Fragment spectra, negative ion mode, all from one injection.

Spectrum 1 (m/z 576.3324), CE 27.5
59.0127=199
78.9580=74
242.0804=32
277.2179=1000 "C18H29O2-"
278.2213=88
502.2954=384 "C25H45NO7P- (loss of C3H6O2)"
503.2988=53
Assignment: Ion C28H51NO9P-, likely [M+CH3COO]- of C26H48NO7P; structure open. (p = 0.85).

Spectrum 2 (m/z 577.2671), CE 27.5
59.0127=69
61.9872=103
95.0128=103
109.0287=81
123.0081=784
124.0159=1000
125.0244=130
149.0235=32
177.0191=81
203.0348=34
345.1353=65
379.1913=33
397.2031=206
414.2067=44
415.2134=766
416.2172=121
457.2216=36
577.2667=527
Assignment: Mass differences fit C6H10O5 to 415.2134, C6H12O6 to 397.2031. By mass alone: 125.0244 C6H5O3-. Candidate ion formulas, none certain: C31H37N4O7- 0.12. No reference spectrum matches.

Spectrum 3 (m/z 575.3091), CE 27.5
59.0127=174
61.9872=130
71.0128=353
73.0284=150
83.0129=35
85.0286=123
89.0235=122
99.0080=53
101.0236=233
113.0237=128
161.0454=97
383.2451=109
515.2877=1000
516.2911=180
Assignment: Mass differences fit C2H4O2 to 515.2877. Candidate ion formulas, none certain: C29H43N4O8- 0.12. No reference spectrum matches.

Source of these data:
Organism listed for the study: Macadamia ternifolia
Acquired on: Q Exactive
Title: Reference metabolome of Macadamia ternifolia, several tissues, redundant spectra removed
